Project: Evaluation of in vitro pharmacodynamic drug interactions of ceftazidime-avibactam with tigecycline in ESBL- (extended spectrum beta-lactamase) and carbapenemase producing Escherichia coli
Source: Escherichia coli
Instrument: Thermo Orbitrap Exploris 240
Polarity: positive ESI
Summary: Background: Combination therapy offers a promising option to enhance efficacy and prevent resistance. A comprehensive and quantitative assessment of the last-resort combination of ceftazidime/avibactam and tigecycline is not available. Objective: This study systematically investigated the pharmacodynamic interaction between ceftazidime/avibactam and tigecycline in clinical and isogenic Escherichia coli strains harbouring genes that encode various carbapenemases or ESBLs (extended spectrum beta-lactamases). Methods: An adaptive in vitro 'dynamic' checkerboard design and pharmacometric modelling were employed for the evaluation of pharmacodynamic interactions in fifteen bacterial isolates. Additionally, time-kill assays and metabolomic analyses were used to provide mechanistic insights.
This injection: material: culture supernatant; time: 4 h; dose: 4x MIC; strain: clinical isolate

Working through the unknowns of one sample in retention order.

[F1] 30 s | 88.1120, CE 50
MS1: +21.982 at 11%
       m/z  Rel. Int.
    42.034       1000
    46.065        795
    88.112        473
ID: Ion formula C5H14N+; adduct and structure open.

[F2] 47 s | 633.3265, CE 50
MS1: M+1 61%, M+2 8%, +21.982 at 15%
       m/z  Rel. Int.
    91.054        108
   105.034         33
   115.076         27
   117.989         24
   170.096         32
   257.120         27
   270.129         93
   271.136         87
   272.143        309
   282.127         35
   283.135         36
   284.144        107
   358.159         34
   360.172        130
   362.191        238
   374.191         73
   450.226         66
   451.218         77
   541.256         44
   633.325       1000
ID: Low-mass fragments fit 170.096 C12H12N+, 91.054 C7H7+. Often a marker: 91.054 (benzyl or tropylium); isomers are possible. No confident formula. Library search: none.

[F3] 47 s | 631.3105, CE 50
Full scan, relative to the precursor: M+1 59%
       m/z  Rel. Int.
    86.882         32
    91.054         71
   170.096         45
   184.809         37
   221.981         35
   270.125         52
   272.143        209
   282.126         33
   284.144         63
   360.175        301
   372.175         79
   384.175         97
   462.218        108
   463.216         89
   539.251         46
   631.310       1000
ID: Low-mass fragments fit 170.096 C12H12N+, 91.054 C7H7+. Often a marker: 91.054 (benzyl or tropylium); isomers are possible. No confident formula. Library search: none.

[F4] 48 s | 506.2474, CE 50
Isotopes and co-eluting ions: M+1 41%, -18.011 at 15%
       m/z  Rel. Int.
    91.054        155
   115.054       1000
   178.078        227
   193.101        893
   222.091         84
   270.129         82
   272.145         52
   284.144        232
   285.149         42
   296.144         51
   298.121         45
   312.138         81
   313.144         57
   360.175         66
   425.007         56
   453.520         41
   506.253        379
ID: Low-mass fragments fit 115.054 C9H7+, 91.054 C7H7+. Often a marker: 91.054 (benzyl or tropylium); isomers are possible. No confident formula. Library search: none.

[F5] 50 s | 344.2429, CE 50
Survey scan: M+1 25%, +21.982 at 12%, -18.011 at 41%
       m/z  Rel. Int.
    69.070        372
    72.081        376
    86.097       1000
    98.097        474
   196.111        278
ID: Ion formula probably C18H34NO5+.
Assigned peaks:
  69.070 = C5H9+
  72.081 = C4H10N+
  86.097 = C5H12N+
  98.097 = C6H12N+
Chance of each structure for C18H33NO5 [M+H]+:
  CCC(C)C(NC(=O)CCCCCCCCCCC(=O)O)C(=O)O (in silico), p=0.10
  CCOCCCC=C(COCC(=O)N1CCCCC1)OCOCC, p=0.04
  something else, p=0.86

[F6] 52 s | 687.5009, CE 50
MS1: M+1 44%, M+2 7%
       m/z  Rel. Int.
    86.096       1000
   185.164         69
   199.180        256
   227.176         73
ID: Ion formula probably C34H67N6O8+.
Assigned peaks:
  86.096 = C5H12N+
  185.164 = C10H21N2O+
  199.180 = C11H23N2O+
  227.176 = C12H23N2O2+
Chance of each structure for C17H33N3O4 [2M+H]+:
  Leu-Leu-Val, CC(C)CC(N)C(=O)NC(CC(C)C)C(=O)NC(C(=O)O)C(C)C, p=0.10
  Leu-Ile-Val, CCC(C)C(NC(=O)C(N)CC(C)C)C(=O)NC(C(=O)O)C(C)C, p=0.03
  Ile-Leu-Val, CCC(C)C(N)C(=O)NC(CC(C)C)C(=O)NC(C(=O)O)C(C)C, p=0.03
  something else, p=0.84

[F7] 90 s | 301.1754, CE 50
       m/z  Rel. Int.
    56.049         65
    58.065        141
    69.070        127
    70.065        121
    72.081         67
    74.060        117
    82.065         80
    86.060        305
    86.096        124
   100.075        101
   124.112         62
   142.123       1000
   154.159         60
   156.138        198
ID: Ion formula probably C14H25N2O5+. The spectrum may be mixed.
Assigned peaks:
  56.049 = C3H6N+
  58.065 = C3H8N+
  69.070 = C5H9+
  70.065 = C4H8N+
  72.081 = C4H10N+
  74.060 = C3H8NO+
  82.065 = C5H8N+
  86.060 = C4H8NO+
  86.096 = C5H12N+
  100.075 = C5H10NO+
  124.112 = C8H14N+
  142.123 = C8H16NO+
  154.159 = C10H20N+
  156.138 = C9H18NO+

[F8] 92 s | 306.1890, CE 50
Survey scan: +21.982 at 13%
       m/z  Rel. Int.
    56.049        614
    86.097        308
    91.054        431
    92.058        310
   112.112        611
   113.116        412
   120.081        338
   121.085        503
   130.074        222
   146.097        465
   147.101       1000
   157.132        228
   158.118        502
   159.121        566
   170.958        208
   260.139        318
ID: Ion formula probably C17H25N2O3+. The selected precursor is its M+1 isotope peak.

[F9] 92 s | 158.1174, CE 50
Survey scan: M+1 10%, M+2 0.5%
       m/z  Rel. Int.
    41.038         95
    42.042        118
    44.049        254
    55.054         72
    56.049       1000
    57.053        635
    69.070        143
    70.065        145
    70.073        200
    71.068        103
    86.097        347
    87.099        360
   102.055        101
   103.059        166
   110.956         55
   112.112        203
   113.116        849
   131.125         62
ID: Ion C8H16NO2+, likely [M+H]+ of C8H15NO2; structure open. Much of the strong signal is not assigned to this ion.

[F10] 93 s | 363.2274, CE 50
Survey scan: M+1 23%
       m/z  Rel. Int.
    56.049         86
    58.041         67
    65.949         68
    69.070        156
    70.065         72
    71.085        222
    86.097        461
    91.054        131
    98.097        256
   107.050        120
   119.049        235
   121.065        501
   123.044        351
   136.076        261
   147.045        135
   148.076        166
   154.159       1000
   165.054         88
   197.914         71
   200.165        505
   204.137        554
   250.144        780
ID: Ion C20H31N2O4+, likely [M+H]+ of C20H30N2O4; structure open.
Assigned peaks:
  56.049 = C3H6N+
  69.070 = C5H9+
  70.065 = C4H8N+
  71.085 = C5H11+
  86.097 = C5H12N+
  91.054 = C7H7+
  98.097 = C6H12N+
  107.050 = C7H7O+
  119.049 = C8H7O+
  121.065 = C8H9O+
  123.044 = C7H7O2+
  136.076 = C8H10NO+
  147.045 = C9H7O2+
  148.076 = C9H10NO+
  154.159 = C10H20N+
  165.054 = C9H9O3+
  200.165 = C11H22NO2+
  204.137 = C13H18NO+
  250.144 = C14H20NO3+
Chance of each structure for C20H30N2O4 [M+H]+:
  CC(C)CC1NC(CC(C)C)N(C(Cc2ccc(O)cc2)C(=O)O)C1=O (in silico), p=0.09
  CCC(C)C1NC(CC(C)C)N(C(Cc2ccc(O)cc2)C(=O)O)C1=O (in silico), p=0.03
  something else, p=0.88

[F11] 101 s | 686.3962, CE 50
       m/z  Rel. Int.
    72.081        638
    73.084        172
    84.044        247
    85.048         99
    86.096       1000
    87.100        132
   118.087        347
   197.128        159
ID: Low-mass fragments fit 118.087 C5H12NO2+, 86.096 C5H12N+, 84.044 C4H6NO+, 72.081 C4H10N+. Often a marker: 86.096 (leucine or isoleucine immonium), 84.044 (glutamate or glutamine fragment); isomers are possible. No confident formula. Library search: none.

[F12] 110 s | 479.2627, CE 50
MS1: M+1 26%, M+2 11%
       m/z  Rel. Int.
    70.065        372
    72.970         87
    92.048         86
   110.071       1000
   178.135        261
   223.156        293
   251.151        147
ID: Ion C22H40KN4O5+, likely [M+K]+ of C22H40N4O5; structure open. This ion alone may not settle the call.
Assigned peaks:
  70.065 = C4H8N+
  110.071 = C5H8N3+
  223.156 = C11H19N4O+
  251.151 = C12H19N4O2+

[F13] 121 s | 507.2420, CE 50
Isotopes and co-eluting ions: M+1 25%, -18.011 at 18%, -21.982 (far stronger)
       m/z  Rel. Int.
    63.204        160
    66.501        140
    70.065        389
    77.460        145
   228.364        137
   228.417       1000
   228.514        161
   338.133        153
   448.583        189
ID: Ion formula C22H36N4NaO8+; adduct and structure open. This ion alone may not settle the call. Much of the strong signal is not assigned to this ion.

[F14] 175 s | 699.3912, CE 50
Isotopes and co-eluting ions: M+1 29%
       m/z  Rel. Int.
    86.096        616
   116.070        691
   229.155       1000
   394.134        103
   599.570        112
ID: Low-mass fragments fit 116.070 C5H10NO2+, 86.096 C5H12N+. Often a marker: 86.096 (leucine or isoleucine immonium); isomers are possible. Formula candidates: C41H52FN4O5+, score 0.47; C31H59N2O15+, score 0.11. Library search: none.

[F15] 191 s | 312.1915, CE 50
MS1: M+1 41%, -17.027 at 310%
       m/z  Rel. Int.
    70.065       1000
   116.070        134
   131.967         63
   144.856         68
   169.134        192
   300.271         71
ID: Low-mass fragments fit 169.134 C9H17N2O+, 116.070 C5H10NO2+, 70.065 C4H8N+. Often a marker: 70.065 (proline immonium); isomers are possible. No confident formula. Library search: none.

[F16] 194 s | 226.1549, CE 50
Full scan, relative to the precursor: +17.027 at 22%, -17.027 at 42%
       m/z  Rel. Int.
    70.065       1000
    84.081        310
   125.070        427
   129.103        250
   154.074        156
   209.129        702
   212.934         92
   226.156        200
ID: Ion C11H20N3O2+, likely [M+H]+ of C11H19N3O2; structure open. Likely class: Carboxylic acids and derivatives.
Assigned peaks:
  70.065 = C4H8N+
  84.081 = C5H10N+
  125.070 = C6H9N2O+
  129.103 = C6H13N2O+ (C5H7NO lost)
  154.074 = C7H10N2O2+•
  209.129 = C11H17N2O2+ (NH3 lost)
  226.156 = precursor
Chance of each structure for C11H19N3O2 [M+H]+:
  NCCCCC1NC(=O)C2CCCN2C1=O, p=0.30
  something else, p=0.70

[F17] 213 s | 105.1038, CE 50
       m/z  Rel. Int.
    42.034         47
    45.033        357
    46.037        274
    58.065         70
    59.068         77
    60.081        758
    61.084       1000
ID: Low-mass fragments fit 60.081 C3H10N+, 58.065 C3H8N+, 45.033 C2H5O+. No confident formula. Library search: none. The spectrum may be mixed.

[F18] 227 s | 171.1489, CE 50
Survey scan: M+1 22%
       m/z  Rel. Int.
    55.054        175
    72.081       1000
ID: Ion C9H19N2O+, likely [M+H]+ of C9H18N2O; structure open. Likely class: Carboxylic acids and derivatives.
Assigned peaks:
  55.054 = C4H7+
  72.081 = C4H10N+ (C5H9NO lost)
Chance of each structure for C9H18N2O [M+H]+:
  CC(C)C(N)C(=O)N1CCCC1, p=0.27
  something else, p=0.73

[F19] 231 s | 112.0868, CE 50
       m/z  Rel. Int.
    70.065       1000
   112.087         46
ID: Ion formula C5H10N3+; adduct and structure open. Possibly formed in the source.
Assigned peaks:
  70.065 = C4H8N+ (CH2N2 lost)
  112.087 = precursor

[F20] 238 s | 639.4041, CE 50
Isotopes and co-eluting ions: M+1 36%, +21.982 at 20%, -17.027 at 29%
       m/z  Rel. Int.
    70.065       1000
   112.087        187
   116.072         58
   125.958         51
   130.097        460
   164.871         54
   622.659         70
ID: Low-mass fragments fit 130.097 C5H12N3O+, 112.087 C5H10N3+, 70.065 C4H8N+. Often a marker: 70.065 (proline immonium); isomers are possible. No confident formula. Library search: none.

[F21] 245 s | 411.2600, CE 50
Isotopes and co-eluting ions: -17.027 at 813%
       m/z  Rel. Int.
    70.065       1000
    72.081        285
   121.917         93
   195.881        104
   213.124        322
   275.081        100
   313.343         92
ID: [M+H]+ of C20H34N4O5; a weak lead is CC(C)C(N)C(=O)NC(C(=O)N1CCCC1C(=O)N1CCCC1C(=O)O)C(C)C or something close to it. Likely class: Polypeptides.
Assigned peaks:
  70.065 = C4H8N+
  72.081 = C4H10N+
  213.124 = C10H17N2O3+
Chance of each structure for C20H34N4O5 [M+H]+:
  CC(C)C(N)C(=O)NC(C(=O)N1CCCC1C(=O)N1CCCC1C(=O)O)C(C)C, p=0.47
  something else, p=0.53

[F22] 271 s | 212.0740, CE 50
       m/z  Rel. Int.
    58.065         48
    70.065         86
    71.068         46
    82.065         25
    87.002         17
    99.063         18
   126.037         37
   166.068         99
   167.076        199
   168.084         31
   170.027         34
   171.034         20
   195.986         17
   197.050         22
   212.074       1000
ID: Mass differences fit C3H6 to 170.027, CO2 to 168.084, CH2O2 to 166.068. Low-mass fragments fit 82.065 C5H8N+, 70.065 C4H8N+, 58.065 C3H8N+. Often a marker: 70.065 (proline immonium); isomers are possible. No confident formula. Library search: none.
